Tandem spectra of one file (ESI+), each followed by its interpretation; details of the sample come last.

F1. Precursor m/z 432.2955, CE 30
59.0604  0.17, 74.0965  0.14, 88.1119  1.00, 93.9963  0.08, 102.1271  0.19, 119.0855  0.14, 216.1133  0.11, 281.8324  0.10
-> Tentative composition C22H42NO7+. The spectrum may be mixed. Elutes at 18.2 min.
Chance of each structure for C22H38O7 [M+NH4]+: Ascorbyl palmitate, CCCCCCCCCCCCCCCC(=O)OCC(O)C1OC(=O)C(O)=C1O (0.14); other (0.86)
Annotated peaks: 74.0965 C4H12N+; 88.1119 C5H14N+; 102.1271 C6H16N+; 119.0855 C9H11+; 216.1133 C14H16O2+•

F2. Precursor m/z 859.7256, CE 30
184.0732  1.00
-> Tentatively the lipid SM 44:1;O3 (C49H99N2O7P, [M+H]+). Elutes at 18.3 min.
Annotated peaks: 184.0732 C5H15NO4P+

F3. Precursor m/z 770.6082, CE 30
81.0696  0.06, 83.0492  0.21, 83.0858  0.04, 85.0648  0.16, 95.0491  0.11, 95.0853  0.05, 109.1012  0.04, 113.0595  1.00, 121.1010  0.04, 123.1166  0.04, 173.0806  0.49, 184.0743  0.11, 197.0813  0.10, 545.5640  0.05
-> Low-mass fragments fit 173.0806 C8H13O4+, 113.0595 C6H9O2+, 95.0853 C7H11+, 95.0491 C6H7O+, 85.0648 C5H9O+, 83.0492 C5H7O+, 81.0696 C6H9+. The spectrum may be mixed. Elutes at 18.2 min.

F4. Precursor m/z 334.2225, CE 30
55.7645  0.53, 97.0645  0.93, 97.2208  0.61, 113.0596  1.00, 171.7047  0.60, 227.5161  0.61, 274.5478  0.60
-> Ion formula C16H32NO6+; adduct and structure open. A better scan would help confirm this. Some main peaks are unassigned, so the spectrum may be mixed. The spectrum may be mixed. Elutes at 18.2 min.

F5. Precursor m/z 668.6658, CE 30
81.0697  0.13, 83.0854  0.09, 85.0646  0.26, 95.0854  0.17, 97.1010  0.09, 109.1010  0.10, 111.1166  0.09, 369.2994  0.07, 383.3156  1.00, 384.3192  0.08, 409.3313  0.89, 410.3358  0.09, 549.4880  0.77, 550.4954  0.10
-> Low-mass fragments fit 111.1166 C8H15+, 109.1010 C8H13+, 97.1010 C7H13+, 95.0854 C7H11+, 85.0646 C5H9O+, 83.0854 C6H11+, 81.0697 C6H9+. The spectrum may be mixed. Elutes at 18.2 min.

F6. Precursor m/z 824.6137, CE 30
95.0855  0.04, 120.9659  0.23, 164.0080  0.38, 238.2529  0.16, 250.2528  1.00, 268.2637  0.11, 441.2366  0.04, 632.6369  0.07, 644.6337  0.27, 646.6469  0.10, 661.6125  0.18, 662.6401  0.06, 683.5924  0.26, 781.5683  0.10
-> Tentative composition C45H88NNaO8P+. Elutes at 18.2 min.
Annotated peaks: 95.0855 C7H11+; 164.0080 C2H8NNaO4P+; 238.2529 C16H32N+; 250.2528 C17H32N+; 268.2637 C17H34NO+; 441.2366 C21H39NaO6P+; 644.6337 C43H82NO2+; 661.6125 C43H81O4+; 662.6401 C41H85NNaO3+; 683.5924 C43H80NaO4+; 781.5683 C43H83NaO8P+ (loss of C2H5N)

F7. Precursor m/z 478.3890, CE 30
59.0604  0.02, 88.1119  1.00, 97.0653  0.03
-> Tentative composition C29H52NO4+. Elutes at 18.2 min.
Annotated peaks: 88.1119 C5H14N+

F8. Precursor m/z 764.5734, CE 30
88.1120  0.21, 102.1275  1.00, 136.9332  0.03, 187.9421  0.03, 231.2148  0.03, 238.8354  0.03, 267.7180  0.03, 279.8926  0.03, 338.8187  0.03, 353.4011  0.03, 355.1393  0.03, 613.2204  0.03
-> Low-mass fragments fit 102.1275 C6H16N+, 88.1120 C5H14N+. The spectrum may be mixed. Elutes at 18.2 min.

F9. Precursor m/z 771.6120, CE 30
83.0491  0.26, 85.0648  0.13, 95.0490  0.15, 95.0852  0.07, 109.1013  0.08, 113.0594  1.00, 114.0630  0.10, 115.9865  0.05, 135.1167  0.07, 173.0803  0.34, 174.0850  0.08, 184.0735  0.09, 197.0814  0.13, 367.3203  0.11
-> Low-mass fragments fit 173.0803 C8H13O4+, 135.1167 C10H15+, 113.0594 C6H9O2+, 109.1013 C8H13+, 95.0852 C7H11+, 95.0490 C6H7O+, 85.0648 C5H9O+, 83.0491 C5H7O+. The spectrum may be mixed. Elutes at 18.2 min.

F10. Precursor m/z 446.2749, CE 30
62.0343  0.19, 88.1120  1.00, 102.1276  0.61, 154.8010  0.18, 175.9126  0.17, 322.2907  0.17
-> Low-mass fragments fit 102.1276 C6H16N+, 88.1120 C5H14N+. The spectrum may be mixed. Elutes at 18.2 min.

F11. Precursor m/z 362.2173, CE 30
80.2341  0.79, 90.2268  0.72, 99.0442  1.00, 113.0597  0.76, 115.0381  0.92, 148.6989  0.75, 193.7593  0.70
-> Ion formula C17H32NO7+; adduct and structure open. Some main peaks are unassigned, so the spectrum may be mixed. Elutes at 18.2 min.

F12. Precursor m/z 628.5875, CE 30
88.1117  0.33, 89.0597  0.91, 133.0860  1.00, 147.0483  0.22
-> Tentative composition C38H78NO5+. Elutes at 18.2 min.

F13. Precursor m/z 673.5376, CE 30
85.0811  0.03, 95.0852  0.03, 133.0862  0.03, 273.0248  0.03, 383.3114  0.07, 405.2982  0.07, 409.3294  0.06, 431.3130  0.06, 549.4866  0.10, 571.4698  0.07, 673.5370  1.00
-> Tentative composition C40H74NaO6+. Elutes at 18.2 min.
Annotated peaks: 95.0852 C7H11+; 383.3114 C21H44NaO4+; 405.2982 C25H41O4+; 409.3294 C25H45O4+; 431.3130 C25H44NaO4+; 549.4866 C35H65O4+; 673.5370 C40H74NaO6+ (precursor)

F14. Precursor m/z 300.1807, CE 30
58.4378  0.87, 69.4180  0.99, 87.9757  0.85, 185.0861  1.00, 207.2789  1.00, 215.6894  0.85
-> Ion formula C15H26NO5+; adduct and structure open. A better scan would help confirm this. Some main peaks are unassigned, so the spectrum may be mixed. Elutes at 18.2 min.

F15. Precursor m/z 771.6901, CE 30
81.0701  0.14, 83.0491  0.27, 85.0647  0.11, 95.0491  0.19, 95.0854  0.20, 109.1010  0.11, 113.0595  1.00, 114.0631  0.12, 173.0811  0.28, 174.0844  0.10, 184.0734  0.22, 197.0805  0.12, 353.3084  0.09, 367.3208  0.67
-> Tentative composition C46H92NO7+. The selected precursor is its M+1 isotope peak. Elutes at 18.2 min.

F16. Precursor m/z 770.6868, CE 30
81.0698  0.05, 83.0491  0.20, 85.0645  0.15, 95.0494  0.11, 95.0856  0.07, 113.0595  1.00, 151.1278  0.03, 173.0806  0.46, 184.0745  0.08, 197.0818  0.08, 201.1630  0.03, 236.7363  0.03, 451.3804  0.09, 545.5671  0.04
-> Likely formula C46H88O7 ([M+NH4]+, ion C46H92NO7+). Elutes at 18.2 min.
Annotated peaks: 81.0698 C6H9+; 83.0491 C5H7O+; 85.0645 C5H9O+; 95.0494 C6H7O+; 95.0856 C7H11+; 113.0595 C6H9O2+; 173.0806 C8H13O4+; 184.0745 C12H10NO+

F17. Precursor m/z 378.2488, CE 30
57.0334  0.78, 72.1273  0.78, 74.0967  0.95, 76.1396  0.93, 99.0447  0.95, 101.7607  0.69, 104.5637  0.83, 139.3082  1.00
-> Tentative composition C18H36NO7+. A better scan would help confirm this. Some main peaks are unassigned, so the spectrum may be mixed. The spectrum may be mixed. Elutes at 18.2 min.

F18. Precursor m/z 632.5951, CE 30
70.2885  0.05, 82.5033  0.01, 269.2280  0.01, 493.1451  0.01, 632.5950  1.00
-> Ion formula C39H79NNaO3+; adduct and structure open. Another ion of the same compound would help confirm this. Elutes at 18.2 min.

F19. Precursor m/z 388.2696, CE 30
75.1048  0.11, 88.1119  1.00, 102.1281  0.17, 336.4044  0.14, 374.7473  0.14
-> Low-mass fragments fit 88.1119 C5H14N+. Candidate ion formulas, none certain: C20H38NO6+, score 0.19. The spectrum may be mixed. Elutes at 18.2 min.

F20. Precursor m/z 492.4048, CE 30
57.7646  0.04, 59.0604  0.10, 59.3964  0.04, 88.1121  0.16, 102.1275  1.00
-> Tentative composition C30H54NO4+. Elutes at 18.3 min.
Annotated peaks: 88.1121 C5H14N+; 102.1275 C6H16N+

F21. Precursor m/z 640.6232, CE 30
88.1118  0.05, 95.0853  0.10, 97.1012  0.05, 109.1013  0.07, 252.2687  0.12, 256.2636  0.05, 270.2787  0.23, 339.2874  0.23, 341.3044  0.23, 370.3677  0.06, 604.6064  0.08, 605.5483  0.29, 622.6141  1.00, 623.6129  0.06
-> Ion formula C40H82NO4+; adduct and structure open. The spectrum may be mixed. Elutes at 18.2 min.

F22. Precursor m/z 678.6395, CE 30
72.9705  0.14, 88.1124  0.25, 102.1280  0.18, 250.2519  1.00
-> Tentative composition C43H84NO4+. Elutes at 18.2 min.
Annotated peaks: 88.1124 C5H14N+; 102.1280 C6H16N+; 250.2519 C17H32N+

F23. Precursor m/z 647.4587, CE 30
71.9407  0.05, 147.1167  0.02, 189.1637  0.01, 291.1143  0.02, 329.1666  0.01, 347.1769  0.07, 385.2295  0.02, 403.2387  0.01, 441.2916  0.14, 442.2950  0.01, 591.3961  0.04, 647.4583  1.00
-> Tentatively Irgafos 168, CC(C)(C)c1ccc(OP(Oc2ccc(C(C)(C)C)cc2C(C)(C)C)Oc2ccc(C(C)(C)C)cc2C(C)(C)C)c(C(C)(C)C)c1 (C42H63O3P, [M+H]+). Class: Benzene and substituted derivatives. Elutes at 18.2 min.
Chance of each structure for C42H63O3P [M+H]+: Irgafos 168, CC(C)(C)c1ccc(OP(Oc2ccc(C(C)(C)C)cc2C(C)(C)C)Oc2ccc(C(C)(C)C)cc2C(C)(C)C)c(C(C)(C)C)c1 (0.61); tris(3,5-ditert-butylphenyl) phosphite, CC(C)(C)c1cc(OP(Oc2cc(C(C)(C)C)cc(C(C)(C)C)c2)Oc2cc(C(C)(C)C)cc(C(C)(C)C)c2)cc(C(C)(C)C)c1 (0.04); other (0.35)
Annotated peaks: 147.1167 C11H15+; 189.1637 C14H21+; 291.1143 C16H20O3P+; 347.1769 C20H28O3P+; 403.2387 C24H36O3P+; 591.3961 C38H56O3P+ (loss of C4H8); 647.4583 C42H64O3P+ (precursor)

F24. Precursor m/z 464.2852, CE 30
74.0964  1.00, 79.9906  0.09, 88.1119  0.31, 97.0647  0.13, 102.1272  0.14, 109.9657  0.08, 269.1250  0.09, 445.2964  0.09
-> Tentative composition C22H42NO9+. Another ion of the same compound would help confirm this. The spectrum may be mixed. Elutes at 18.2 min.
Annotated peaks: 74.0964 C4H12N+; 88.1119 C5H14N+; 97.0647 C6H9O+; 102.1272 C6H16N+

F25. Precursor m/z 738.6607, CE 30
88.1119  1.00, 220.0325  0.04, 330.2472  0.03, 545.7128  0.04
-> Tentative composition C45H88NO6+. A better scan would help confirm this. Elutes at 18.2 min.

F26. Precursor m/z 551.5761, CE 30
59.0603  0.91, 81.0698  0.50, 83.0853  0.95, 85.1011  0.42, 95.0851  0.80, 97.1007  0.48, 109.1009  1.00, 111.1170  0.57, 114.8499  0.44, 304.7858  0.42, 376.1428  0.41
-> Tentative composition C37H75O2+. Elutes at 18.2 min.
Annotated peaks: 81.0698 C6H9+; 83.0853 C6H11+; 85.1011 C6H13+; 95.0851 C7H11+; 97.1007 C7H13+; 109.1009 C8H13+; 111.1170 C8H15+

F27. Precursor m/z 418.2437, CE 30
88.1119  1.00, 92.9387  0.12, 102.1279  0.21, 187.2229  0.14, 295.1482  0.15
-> Low-mass fragments fit 102.1279 C6H16N+, 88.1119 C5H14N+. Candidate ion formulas, none certain: C20H36NO8+, score 0.56. The spectrum may be mixed. Elutes at 18.2 min.

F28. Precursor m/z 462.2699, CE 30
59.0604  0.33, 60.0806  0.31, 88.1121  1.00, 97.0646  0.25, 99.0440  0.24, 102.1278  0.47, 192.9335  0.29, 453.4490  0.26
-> Low-mass fragments fit 102.1278 C6H16N+, 99.0440 C5H7O2+, 97.0646 C6H9O+, 88.1121 C5H14N+, 60.0806 C3H10N+, 59.0604 C2H7N2+. The spectrum may be mixed. Elutes at 18.2 min.

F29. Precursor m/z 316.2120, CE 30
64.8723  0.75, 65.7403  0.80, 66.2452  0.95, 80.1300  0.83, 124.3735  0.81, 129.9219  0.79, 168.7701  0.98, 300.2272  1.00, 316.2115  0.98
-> Tentative composition C16H30NO5+. A better scan would help confirm this. Some main peaks are unassigned, so the spectrum may be mixed. Elutes at 18.2 min.

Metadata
Sample origin: Caenorhabditis elegans
MS platform: Thermo Orbitrap ID-X Tribrid
Genotype: wild type
Material: whole worms (day 1 adults)
Medium: NGM plates with OP50, 51 mM NaCl
Method: positive mode lipidomics, C18
Time: day 1 adult
This injection: sample source: C.Elegans tissue
Study: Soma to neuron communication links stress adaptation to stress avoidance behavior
